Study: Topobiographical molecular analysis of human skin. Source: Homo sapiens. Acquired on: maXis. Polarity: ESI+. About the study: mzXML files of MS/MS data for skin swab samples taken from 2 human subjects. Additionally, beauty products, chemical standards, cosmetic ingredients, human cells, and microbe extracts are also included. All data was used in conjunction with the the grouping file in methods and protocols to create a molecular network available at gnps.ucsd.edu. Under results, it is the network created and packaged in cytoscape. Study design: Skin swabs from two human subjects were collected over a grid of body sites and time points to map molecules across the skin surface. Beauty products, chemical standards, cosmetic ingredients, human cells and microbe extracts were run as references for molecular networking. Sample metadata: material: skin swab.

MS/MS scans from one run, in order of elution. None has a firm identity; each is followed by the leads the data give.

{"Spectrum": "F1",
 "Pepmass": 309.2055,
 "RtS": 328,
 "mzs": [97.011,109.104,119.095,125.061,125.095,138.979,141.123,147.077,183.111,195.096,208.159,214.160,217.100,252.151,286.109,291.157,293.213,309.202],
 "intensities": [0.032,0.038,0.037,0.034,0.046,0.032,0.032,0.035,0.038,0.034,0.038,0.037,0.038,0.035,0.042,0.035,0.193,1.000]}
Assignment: Tentative composition C18H29O4+. A better scan would help confirm this.

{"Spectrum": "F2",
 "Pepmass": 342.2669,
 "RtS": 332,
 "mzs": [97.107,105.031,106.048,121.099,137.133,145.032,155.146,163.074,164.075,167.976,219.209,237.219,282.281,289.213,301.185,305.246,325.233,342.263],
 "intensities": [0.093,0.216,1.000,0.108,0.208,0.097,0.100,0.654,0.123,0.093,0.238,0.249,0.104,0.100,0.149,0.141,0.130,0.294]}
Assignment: Tentative composition C19H36NO4+. A better scan would help confirm this.
Fragment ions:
- 342.263: precursor
- 325.233: C19H33O4+ (loss of NH3)
- 289.213: C19H29O2+ (loss of 2 H2O + NH3)
- 237.219: C16H29O+
- 219.209: C16H27+
- 163.074: C10H11O2+
- 137.133: C10H17+
- 121.099: C9H13+
- 106.048: C3H8NO3+
- 105.031: C7H5O+

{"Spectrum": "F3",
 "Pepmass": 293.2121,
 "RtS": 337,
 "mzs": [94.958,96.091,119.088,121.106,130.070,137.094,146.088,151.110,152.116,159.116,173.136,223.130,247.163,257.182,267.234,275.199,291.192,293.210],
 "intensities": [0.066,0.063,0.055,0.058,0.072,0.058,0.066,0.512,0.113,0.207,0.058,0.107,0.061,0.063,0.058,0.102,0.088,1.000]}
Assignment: Tentative composition C18H29O3+. A better scan would help confirm this.
Fragment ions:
- 293.210: precursor
- 275.199: C18H27O2+ (loss of H2O)
- 223.130: C13H19O3+ (loss of C5H10)
- 159.116: C12H15+
- 151.110: C10H15O+
- 137.094: C9H13O+

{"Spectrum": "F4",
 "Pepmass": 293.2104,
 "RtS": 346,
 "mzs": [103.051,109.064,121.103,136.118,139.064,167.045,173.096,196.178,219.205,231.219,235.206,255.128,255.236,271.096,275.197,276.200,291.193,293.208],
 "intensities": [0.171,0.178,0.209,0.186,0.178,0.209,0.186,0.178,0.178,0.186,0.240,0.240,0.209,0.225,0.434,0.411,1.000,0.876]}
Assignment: Tentative composition C18H29O3+. A better scan would help confirm this. Some main peaks are unassigned, so the spectrum may be mixed.

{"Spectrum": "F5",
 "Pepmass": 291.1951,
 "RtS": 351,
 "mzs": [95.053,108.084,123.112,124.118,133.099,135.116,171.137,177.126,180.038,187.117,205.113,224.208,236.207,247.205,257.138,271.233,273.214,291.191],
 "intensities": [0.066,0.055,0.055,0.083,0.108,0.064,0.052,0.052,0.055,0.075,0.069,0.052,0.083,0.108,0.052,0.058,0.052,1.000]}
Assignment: Tentative composition C16H28NaO3+. Another ion of the same compound would help confirm this.

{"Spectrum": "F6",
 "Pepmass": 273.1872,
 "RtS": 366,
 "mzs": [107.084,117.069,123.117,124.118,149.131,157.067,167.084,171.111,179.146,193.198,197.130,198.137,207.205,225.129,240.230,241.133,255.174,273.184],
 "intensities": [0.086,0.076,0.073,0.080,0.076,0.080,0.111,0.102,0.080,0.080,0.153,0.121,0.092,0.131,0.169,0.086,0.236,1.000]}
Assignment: Tentative composition C18H25O2+.

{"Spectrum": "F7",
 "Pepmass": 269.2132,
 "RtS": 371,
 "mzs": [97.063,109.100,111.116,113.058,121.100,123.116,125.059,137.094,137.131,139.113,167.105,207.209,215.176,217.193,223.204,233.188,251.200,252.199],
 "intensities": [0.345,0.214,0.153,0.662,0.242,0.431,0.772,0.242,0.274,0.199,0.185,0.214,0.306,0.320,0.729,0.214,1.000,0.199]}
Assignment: Tentative composition C16H29O3+. A better scan would help confirm this.
Fragment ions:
- 251.200: C16H27O2+ (loss of H2O)
- 233.188: C16H25O+ (loss of 2 H2O)
- 223.204: C15H27O+ (loss of CH2O2)
- 215.176: C16H23+ (loss of 3 H2O)
- 207.209: C15H27+ (loss of CH2O3)
- 167.105: C10H15O2+
- 137.131: C10H17+
- 137.094: C9H13O+
- 125.059: C7H9O2+
- 123.116: C9H15+
- 121.100: C9H13+
- 113.058: C6H9O2+
- 111.116: C8H15+
- 109.100: C8H13+
- 97.063: C6H9O+

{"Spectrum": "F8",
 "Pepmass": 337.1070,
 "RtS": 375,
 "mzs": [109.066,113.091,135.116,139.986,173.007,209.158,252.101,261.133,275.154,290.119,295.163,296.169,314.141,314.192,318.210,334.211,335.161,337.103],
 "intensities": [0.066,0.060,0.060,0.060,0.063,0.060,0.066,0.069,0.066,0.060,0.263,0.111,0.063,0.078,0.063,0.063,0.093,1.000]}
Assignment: The ion is C18H18NaO5+. Another ion of the same compound would help confirm this.

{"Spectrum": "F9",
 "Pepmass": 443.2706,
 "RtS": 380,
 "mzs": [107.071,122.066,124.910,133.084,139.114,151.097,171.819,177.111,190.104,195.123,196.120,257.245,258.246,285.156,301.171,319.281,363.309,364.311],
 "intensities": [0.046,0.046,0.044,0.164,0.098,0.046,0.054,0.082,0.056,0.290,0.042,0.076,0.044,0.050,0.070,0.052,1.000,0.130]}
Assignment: [M+H]+ of C20H42O8S; probably CCCCCCCCCCCCOCCOCCOCCOCCOS(=O)(=O)O or a near isomer. Likely class: Organic sulfuric acids and derivatives.
Structure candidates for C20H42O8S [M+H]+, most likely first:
- CCCCCCCCCCCCOCCOCCOCCOCCOS(=O)(=O)O: 71%
- something else: 29%
Fragment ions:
- 363.309: C20H43O5+ (loss of SO3)
- 319.281: C18H39O4+
- 285.156: C11H25O8+
- 257.245: C16H33O2+
- 195.123: C8H19O5+
- 177.111: C8H17O4+
- 151.097: C6H15O4+
- 133.084: C6H13O3+
- 107.071: C4H11O3+

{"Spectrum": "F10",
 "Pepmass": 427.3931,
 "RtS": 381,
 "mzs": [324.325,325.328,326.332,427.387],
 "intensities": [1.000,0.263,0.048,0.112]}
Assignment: [M+H]+ of C25H50N2O3; a weak lead is carboxymethyl-dimethyl-[3-(octadecanoylamino)propyl]azanium, CCCCCCCCCCCCCCCCCC(=O)NCCC[N+](C)(C)CC(=O)[O-] or something close to it.
Structure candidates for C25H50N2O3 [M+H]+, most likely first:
- carboxymethyl-dimethyl-[3-(octadecanoylamino)propyl]azanium, CCCCCCCCCCCCCCCCCC(=O)NCCC[N+](C)(C)CC(=O)[O-]: 68%
- CC(C)CCCCCCCCCCCCCCC(=O)NCCC[N+](C)(C)CC(=O)[O-]: 6%
- something else: 26%
Fragment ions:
- 427.387: precursor
- 324.325: C21H42NO+

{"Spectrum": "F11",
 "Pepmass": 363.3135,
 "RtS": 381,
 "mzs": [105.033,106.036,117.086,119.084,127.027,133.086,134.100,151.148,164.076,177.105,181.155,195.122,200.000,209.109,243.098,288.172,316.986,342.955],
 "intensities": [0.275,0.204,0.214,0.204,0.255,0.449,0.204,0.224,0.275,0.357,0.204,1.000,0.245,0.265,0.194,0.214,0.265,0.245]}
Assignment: Tentative composition C20H43O5+. A better scan would help confirm this. Some main peaks are unassigned, so the spectrum may be mixed.

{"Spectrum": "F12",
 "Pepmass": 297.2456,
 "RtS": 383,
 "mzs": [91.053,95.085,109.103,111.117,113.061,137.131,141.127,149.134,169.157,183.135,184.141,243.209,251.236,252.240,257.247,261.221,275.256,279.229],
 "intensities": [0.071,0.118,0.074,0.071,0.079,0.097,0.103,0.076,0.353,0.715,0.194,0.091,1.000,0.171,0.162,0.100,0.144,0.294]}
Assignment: Ion C18H33O3+, likely [M+H]+ of C18H32O3; structure open.
Fragment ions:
- 279.229: C18H31O2+ (loss of H2O)
- 261.221: C18H29O+ (loss of 2 H2O)
- 251.236: C17H31O+ (loss of CH2O2)
- 243.209: C18H27+ (loss of 3 H2O)
- 183.135: C11H19O2+
- 169.157: C11H21O+
- 141.127: C9H17O+
- 137.131: C10H17+
- 111.117: C8H15+
- 95.085: C7H11+
- 91.053: C7H7+

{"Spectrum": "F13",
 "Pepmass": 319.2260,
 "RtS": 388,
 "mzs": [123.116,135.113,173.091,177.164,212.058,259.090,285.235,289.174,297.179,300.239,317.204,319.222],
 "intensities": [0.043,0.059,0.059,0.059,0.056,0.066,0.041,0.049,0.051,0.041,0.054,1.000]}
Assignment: Tentative composition C18H32NaO3+. Another ion of the same compound would help confirm this.

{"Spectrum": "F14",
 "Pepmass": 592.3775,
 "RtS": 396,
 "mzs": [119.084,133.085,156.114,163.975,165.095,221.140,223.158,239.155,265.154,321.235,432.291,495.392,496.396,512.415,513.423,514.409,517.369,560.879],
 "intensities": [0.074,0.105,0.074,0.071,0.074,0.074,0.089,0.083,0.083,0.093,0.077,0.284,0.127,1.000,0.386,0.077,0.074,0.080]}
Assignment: Tentative composition C26H58NO11S+. A better scan would help confirm this.

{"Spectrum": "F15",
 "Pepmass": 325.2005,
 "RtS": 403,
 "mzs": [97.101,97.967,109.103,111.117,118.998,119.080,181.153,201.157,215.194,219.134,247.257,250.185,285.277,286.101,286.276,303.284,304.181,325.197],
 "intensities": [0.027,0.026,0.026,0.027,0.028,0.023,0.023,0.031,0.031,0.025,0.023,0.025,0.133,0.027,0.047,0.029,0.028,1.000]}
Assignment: Tentative composition C16H30NaO5+. Another ion of the same compound would help confirm this.

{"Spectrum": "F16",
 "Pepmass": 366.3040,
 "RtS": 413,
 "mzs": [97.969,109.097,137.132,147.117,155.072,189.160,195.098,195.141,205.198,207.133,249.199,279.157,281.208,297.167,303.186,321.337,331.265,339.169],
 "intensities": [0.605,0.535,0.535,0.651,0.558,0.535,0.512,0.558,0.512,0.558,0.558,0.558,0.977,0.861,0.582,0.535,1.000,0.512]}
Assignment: Tentative composition C22H40NO3+.

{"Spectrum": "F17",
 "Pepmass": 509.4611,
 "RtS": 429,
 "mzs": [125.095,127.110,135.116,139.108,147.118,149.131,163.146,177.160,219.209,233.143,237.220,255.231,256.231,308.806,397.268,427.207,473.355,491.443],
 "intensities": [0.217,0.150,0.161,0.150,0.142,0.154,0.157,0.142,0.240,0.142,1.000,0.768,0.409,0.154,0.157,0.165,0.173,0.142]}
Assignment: Tentative composition C32H61O4+.
Fragment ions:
- 491.443: C32H59O3+ (loss of H2O)
- 255.231: C16H31O2+
- 237.220: C16H29O+
- 219.209: C16H27+
- 163.146: C12H19+
- 149.131: C11H17+
- 147.118: C11H15+
- 135.116: C10H15+
- 127.110: C8H15O+
- 125.095: C8H13O+

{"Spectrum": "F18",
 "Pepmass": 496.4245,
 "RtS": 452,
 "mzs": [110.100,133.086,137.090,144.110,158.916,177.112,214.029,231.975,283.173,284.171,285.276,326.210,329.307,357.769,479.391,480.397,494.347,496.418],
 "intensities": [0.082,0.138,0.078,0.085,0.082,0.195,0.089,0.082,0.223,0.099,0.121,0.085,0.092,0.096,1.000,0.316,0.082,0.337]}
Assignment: Ion C26H58NO7+, likely [M+NH4]+ of C26H54O7; structure open. A better scan would help confirm this.
Structure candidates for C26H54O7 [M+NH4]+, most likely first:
- 3,6,9,12,15,18-Hexaoxadotriacontan-1-ol, CCCCCCCCCCCCCCOCCOCCOCCOCCOCCOCCO: 38%
- something else: 62%
Fragment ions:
- 496.418: precursor
- 479.391: C26H55O7+ (loss of NH3)
- 284.171: C11H26NO7+
- 283.173: C12H27O7+

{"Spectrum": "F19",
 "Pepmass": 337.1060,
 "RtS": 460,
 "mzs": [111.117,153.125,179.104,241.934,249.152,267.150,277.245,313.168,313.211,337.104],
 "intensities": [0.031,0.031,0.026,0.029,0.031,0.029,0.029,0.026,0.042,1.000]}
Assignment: Tentative composition C18H18NaO5+. Another ion of the same compound would help confirm this.

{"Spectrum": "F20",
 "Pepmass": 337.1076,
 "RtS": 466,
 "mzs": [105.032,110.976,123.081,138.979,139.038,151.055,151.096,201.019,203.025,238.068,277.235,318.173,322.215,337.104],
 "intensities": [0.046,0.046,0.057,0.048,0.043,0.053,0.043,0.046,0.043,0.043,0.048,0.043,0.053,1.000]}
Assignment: Tentative composition C18H18NaO5+. Another ion of the same compound would help confirm this.

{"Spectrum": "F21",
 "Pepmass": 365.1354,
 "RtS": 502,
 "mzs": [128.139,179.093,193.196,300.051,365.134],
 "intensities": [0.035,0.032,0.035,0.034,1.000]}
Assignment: The ion is C20H22NaO5+. Another ion of the same compound would help confirm this.

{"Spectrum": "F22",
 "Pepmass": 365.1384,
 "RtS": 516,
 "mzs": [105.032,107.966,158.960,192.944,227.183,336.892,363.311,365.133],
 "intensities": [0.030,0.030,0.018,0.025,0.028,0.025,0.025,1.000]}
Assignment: The ion is C20H22NaO5+. Another ion of the same compound would help confirm this.

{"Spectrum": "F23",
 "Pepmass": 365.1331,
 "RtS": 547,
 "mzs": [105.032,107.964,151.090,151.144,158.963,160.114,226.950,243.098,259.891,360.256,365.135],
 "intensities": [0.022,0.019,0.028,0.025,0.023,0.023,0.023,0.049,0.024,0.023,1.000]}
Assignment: Tentative composition C20H22NaO5+. A better scan would help confirm this.

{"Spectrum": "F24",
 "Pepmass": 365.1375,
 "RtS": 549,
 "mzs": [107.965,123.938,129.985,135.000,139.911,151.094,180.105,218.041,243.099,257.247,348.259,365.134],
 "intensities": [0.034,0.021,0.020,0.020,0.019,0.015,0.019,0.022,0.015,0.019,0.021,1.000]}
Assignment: Tentative composition C20H22NaO5+. A better scan would help confirm this.

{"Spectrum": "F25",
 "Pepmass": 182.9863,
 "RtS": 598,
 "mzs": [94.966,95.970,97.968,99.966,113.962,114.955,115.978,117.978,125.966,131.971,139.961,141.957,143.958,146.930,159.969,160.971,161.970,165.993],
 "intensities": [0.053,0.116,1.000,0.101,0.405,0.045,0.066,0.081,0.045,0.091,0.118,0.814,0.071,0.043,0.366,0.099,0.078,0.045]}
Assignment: Reads as inorganic or metal-containing ion.
